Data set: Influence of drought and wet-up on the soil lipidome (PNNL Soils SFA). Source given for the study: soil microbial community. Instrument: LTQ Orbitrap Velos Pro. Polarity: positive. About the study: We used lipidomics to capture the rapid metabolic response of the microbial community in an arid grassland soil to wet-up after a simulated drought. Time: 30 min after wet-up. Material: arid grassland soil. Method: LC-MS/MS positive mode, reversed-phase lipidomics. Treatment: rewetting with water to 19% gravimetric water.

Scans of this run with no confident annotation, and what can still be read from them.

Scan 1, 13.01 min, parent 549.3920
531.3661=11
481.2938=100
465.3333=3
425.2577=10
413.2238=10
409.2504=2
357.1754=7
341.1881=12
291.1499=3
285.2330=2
Tentative composition C36H53O4+. This scan alone may not settle the call. Some main peaks are unassigned, so the spectrum may be mixed.

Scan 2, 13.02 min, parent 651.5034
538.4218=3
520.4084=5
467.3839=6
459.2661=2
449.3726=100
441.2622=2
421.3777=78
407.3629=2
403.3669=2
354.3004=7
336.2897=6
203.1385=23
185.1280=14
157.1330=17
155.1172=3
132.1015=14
Low-mass fragments fit 157.1330 C8H17N2O+, 132.1015 C6H14NO2+.

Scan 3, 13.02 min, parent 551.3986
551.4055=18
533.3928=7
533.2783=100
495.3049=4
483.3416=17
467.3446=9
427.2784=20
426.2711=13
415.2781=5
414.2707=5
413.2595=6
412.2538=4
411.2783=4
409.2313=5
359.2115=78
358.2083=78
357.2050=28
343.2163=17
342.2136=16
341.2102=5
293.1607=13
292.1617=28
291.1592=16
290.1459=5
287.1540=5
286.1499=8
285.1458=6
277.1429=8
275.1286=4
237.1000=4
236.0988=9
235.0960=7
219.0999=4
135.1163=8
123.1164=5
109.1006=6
Tentative composition C36H53O4+. The selected precursor is its M+2 isotope peak.

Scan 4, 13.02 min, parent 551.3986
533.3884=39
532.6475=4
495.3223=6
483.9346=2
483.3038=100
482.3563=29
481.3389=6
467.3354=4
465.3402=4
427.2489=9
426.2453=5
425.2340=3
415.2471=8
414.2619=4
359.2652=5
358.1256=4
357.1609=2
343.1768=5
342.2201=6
Losses from the precursor: H2O to 533.3884. Tentative composition C36H53O4+. The selected precursor is its M+2 isotope peak.

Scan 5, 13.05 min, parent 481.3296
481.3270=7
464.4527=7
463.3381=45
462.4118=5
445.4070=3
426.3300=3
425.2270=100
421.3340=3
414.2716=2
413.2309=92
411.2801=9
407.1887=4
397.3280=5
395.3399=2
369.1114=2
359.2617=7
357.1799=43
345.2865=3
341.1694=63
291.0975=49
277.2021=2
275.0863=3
Tentative composition C31H45O4+. This scan alone may not settle the call. Some main peaks are unassigned, so the spectrum may be mixed.

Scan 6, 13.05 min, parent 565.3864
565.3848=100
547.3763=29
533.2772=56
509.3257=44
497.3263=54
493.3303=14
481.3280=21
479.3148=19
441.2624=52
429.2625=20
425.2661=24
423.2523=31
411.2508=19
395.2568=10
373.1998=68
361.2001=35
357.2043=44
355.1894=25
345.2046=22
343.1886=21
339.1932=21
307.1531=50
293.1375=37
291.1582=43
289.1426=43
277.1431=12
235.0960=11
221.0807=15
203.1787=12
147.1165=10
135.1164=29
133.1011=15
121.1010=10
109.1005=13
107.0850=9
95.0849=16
Losses from the precursor: H2O to 547.3763, C4H8 to 509.3257, C5H8 to 497.3263. Fragments: 497.3263 C31H45O5+, 373.1998 C22H29O5+. Likely formula C36H52O5 ([M+H]+, ion C36H53O5+).
Possible structures for C36H52O5 [M+H]+ (probability): CCC(C)C(=O)C12C(=O)C3=C(OC(C)(C)C4OC34)C(CC=C(C)C)(CC(CC=C(C)C)C1(C)CCC=C(C)C)C2=O (in silico): 10%; CCC(C)C(=O)C12C(=O)C3(CC=C(C)CCC=C(C)C)CC(C(C4OC4(C)C)C(CC=C(C)C)(C3=O)C1=O)C2(C)C: 4%; other: 86%

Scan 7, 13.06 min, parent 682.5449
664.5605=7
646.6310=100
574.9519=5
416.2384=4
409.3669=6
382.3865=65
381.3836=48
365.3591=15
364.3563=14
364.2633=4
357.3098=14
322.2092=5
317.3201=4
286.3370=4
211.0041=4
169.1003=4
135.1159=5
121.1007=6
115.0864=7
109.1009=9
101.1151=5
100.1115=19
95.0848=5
Low-mass fragments fit 115.0864 C5H11N2O+, 109.1009 C8H13+, 100.1115 C6H14N+.

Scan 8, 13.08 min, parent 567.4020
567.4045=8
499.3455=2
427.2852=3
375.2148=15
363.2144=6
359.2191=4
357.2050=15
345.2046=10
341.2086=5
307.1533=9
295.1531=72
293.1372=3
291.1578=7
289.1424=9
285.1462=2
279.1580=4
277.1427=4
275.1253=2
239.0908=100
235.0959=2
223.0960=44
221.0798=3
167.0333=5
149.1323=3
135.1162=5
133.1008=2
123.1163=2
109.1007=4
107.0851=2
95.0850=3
Main product ions: 295.1531 C16H23O5+, 239.0908 C12H15O5+, 223.0960 C12H15O4+. Tentatively Furoadhyperforin B, CCC(C)C(=O)C12C(=O)C3=C(OC(C(C)(C)O)C3)C(CC=C(C)C)(CC(CC=C(C)C)C1(C)CCC=C(C)C)C2=O or a related isomer (C36H54O5, [M+H]+).

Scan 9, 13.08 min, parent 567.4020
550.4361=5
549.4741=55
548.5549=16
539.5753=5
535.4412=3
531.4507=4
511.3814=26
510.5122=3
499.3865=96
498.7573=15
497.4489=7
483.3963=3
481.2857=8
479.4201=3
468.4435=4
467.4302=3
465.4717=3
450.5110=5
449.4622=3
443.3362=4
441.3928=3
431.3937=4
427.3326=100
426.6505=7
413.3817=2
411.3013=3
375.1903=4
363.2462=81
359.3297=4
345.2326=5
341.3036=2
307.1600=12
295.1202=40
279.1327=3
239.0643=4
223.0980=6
Ion formula C36H55O5+; adduct and structure open. This scan alone may not settle the call. Some main peaks are unassigned, so the spectrum may be mixed.

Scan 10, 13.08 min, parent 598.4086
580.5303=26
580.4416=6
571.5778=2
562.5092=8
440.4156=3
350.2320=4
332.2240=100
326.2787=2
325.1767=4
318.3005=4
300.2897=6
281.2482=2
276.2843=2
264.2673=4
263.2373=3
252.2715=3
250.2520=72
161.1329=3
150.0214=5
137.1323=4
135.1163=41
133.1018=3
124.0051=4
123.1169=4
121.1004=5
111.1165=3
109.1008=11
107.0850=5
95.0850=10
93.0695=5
Low-mass fragments fit 135.1163 C10H15+, 109.1008 C8H13+, 95.0850 C7H11+.

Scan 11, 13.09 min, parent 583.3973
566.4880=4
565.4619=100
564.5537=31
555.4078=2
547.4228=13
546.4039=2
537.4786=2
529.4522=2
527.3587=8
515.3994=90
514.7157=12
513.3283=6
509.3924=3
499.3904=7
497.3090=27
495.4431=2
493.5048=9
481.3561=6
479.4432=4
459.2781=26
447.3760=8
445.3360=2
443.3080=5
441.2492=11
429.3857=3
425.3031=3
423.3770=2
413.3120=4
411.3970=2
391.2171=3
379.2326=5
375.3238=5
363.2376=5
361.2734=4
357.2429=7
Ion formula C36H55O6+; adduct and structure open. This scan alone may not settle the call. Some main peaks are unassigned, so the spectrum may be mixed.

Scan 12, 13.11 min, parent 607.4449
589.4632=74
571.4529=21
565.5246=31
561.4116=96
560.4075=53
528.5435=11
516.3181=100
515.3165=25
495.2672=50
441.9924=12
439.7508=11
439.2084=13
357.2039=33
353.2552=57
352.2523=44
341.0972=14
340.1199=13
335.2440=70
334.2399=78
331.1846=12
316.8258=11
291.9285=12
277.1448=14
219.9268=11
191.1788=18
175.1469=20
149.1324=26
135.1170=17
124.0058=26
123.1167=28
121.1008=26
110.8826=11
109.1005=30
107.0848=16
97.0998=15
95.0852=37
Low-mass fragments fit 123.1167 C9H15+, 109.1005 C8H13+, 95.0852 C7H11+.

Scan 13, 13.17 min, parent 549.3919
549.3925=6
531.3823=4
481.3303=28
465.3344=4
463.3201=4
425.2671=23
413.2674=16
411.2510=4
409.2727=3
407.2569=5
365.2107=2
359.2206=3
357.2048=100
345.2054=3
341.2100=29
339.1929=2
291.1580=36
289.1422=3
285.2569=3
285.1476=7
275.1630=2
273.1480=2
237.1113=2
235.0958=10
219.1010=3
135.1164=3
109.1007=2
Losses from the precursor: C5H8 to 481.3303. Main product ions: 357.2048 C22H29O4+, 291.1580 C17H23O4+. Tentative composition C36H53O4+.

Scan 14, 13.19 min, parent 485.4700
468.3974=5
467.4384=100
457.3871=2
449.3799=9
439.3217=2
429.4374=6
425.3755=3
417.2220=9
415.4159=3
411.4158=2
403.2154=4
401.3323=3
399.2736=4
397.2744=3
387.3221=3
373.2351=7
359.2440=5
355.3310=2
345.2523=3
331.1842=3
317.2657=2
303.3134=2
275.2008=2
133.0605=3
Tentative composition C34H61O+. This scan alone may not settle the call. Some main peaks are unassigned, so the spectrum may be mixed.

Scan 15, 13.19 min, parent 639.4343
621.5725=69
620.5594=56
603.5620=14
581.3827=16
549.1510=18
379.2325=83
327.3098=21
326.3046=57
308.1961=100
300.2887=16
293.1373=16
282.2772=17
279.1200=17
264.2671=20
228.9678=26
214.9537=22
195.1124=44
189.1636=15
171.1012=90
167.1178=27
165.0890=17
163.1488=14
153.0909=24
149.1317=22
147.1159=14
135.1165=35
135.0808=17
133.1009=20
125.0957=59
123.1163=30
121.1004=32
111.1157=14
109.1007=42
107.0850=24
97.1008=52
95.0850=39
Low-mass fragments fit 171.1012 C9H15O3+, 125.0957 C8H13O+, 97.1008 C7H13+. Formula candidates: C38H59N2O6+ (score 0.09, explains 81%).

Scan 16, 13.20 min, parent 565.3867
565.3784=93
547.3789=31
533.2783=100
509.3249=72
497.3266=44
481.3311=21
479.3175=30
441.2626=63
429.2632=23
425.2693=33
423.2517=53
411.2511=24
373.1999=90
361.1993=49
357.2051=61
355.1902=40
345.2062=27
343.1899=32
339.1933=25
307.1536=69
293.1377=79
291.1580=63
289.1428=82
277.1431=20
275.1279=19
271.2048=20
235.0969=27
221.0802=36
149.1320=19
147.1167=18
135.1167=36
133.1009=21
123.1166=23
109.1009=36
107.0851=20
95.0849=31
Losses from the precursor: C4H8 to 509.3249, C5H8 to 497.3266. Low-mass fragments fit 135.1167 C10H15+, 109.1009 C8H13+, 95.0849 C7H11+.
